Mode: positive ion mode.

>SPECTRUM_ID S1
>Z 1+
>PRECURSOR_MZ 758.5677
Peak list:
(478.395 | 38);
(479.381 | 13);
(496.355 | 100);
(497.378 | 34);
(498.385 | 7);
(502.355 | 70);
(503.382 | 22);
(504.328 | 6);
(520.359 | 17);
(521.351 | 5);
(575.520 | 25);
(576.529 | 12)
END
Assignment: A weak lead: PC 34:2, C42H80NO8P, [M+H]+. This scan alone may not settle the call. (p = 0.56). Elutes at 13.1 min.
Fragment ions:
496.355 C28H51NO4P+
497.378 C29H54O4P+
502.355 C23H53NO8P+

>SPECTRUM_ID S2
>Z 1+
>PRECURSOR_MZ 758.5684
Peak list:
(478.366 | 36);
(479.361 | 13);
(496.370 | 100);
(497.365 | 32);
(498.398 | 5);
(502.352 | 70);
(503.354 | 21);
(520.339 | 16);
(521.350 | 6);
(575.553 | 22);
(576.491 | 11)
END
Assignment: Ion formula probably C42H81NO8P+. (p = 0.79). Elutes at 13.1 min.
Fragment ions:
478.366 C25H53NO5P+
502.352 C23H53NO8P+
520.339 C26H51NO7P+
575.553 C35H76O3P+

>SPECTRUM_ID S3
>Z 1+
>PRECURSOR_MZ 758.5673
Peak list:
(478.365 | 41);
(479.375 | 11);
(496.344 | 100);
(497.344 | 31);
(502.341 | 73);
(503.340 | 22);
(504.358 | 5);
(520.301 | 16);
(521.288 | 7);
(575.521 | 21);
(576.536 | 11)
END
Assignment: Ion formula probably C42H81NO8P+. This scan alone may not settle the call. (p = 0.58). Elutes at 13.2 min.
Fragment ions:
478.365 C25H53NO5P+
479.375 C29H51O5+
496.344 C24H51NO7P+
520.301 C25H47NO8P+
576.536 C37H70NO3+

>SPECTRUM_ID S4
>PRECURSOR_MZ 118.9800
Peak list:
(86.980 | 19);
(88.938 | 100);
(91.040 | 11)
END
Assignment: Likely inorganic or metal-containing ion. This scan alone may not settle the call. (p = 0.78). Elutes at 13.1 min.

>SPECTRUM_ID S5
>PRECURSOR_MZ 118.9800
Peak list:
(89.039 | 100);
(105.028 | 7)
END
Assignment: Likely inorganic or metal-containing ion. This scan alone may not settle the call. (p = 0.78). Elutes at 13.1 min.

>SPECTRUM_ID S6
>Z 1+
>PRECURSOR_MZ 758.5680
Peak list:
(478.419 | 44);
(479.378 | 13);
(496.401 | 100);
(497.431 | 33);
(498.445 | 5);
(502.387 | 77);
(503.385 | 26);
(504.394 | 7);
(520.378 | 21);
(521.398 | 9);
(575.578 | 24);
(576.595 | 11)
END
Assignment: Ion formula probably C42H81NO8P+. This scan alone may not settle the call. (p = 0.76). Elutes at 13.2 min.
Fragment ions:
496.401 C29H54NO5+
503.385 C28H56O5P+
520.378 C27H55NO6P+
521.398 C28H58O6P+
575.578 C39H75O2+

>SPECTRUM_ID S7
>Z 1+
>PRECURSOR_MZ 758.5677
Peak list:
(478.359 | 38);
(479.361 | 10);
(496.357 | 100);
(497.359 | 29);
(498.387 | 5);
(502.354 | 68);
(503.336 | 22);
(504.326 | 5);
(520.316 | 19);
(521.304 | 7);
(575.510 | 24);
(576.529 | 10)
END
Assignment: A weak lead: PC 34:2, C42H80NO8P, [M+H]+. This scan alone may not settle the call. (p = 0.57). Elutes at 13.2 min.
Fragment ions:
496.357 C28H51NO4P+
498.387 C25H57NO6P+
502.354 C23H53NO8P+

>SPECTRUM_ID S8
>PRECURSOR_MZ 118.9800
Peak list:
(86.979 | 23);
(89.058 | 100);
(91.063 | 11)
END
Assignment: Likely inorganic or metal-containing ion. This scan alone may not settle the call. (p = 0.78). Elutes at 13.2 min.

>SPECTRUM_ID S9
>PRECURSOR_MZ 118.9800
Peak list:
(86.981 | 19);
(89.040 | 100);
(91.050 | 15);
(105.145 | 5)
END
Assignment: Likely inorganic or metal-containing ion. This scan alone may not settle the call. (p = 0.78). Elutes at 13.2 min.

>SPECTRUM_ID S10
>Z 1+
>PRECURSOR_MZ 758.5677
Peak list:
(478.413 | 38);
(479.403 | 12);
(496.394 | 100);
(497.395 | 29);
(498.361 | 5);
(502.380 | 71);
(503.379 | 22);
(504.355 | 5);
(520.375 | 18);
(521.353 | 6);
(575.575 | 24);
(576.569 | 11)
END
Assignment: Ion formula probably C42H81NO8P+. This scan alone may not settle the call. (p = 0.78). Elutes at 13.1 min.
Fragment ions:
496.394 C29H55NO3P+
520.375 C27H55NO6P+
575.575 C39H75O2+

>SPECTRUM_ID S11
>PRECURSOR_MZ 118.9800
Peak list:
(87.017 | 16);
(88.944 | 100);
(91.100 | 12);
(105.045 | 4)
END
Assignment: Likely inorganic or metal-containing ion. This scan alone may not settle the call. (p = 0.78). Elutes at 13.1 min.

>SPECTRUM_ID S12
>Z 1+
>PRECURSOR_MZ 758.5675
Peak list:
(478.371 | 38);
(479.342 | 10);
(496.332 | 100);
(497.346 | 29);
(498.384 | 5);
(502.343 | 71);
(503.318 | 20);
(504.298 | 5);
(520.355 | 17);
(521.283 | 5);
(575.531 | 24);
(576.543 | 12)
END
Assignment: Composition C42H81NO8P+; not identified further. This scan alone may not settle the call. (p = 0.96). Elutes at 13.1 min.
Fragment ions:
503.318 C26H48O7P+
576.543 C34H75NO3P+

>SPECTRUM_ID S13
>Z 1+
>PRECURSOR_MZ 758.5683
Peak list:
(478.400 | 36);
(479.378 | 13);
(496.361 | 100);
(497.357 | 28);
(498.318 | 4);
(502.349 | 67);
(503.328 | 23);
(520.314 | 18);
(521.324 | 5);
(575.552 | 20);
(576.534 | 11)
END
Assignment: Composition C42H81NO8P+; not identified further. This scan alone may not settle the call. (p = 0.93). Elutes at 13.1 min.
Fragment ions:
478.400 C26H57NO4P+
479.378 C29H51O5+
497.357 C25H54O7P+
498.318 C23H49NO8P+
502.349 C23H53NO8P+
521.324 C26H50O8P+
575.552 C35H76O3P+
576.534 C37H70NO3+

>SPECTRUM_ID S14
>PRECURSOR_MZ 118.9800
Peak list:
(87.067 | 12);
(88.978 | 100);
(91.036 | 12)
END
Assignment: Likely inorganic or metal-containing ion. This scan alone may not settle the call. (p = 0.78). Elutes at 13.1 min.

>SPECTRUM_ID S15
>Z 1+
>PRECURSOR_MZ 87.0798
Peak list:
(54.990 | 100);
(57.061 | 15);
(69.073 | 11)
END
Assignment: Ion formula probably C5H11O+. This scan alone may not settle the call. Much of the strong signal is not assigned to this ion. Elutes at 13.2 min.

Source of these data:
Species: Homo sapiens
Mass spectrometer: LTQ Orbitrap Velos (Thermo Scientific)
Material: maternal plasma
Title: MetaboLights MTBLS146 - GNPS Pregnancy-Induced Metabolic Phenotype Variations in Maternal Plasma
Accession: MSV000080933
